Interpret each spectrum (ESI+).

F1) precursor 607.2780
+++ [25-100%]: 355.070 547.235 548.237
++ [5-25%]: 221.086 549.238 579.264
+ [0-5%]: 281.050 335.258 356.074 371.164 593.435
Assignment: Likely siloxane background ion. This scan alone may not settle the call. (p = 0.93). RT = 9.3 min

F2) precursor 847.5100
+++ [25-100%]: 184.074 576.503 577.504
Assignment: Likely siloxane background ion. This scan alone may not settle the call. (p = 0.93). RT = 9.7 min

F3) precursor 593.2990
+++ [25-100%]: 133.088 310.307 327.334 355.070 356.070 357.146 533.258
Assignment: Likely siloxane background ion. This scan alone may not settle the call. (p = 0.93). RT = 10.0 min

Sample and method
Organism: Camellia sinensis
Study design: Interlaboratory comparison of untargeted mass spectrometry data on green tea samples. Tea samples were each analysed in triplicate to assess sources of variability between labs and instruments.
Material: green tea
Dataset: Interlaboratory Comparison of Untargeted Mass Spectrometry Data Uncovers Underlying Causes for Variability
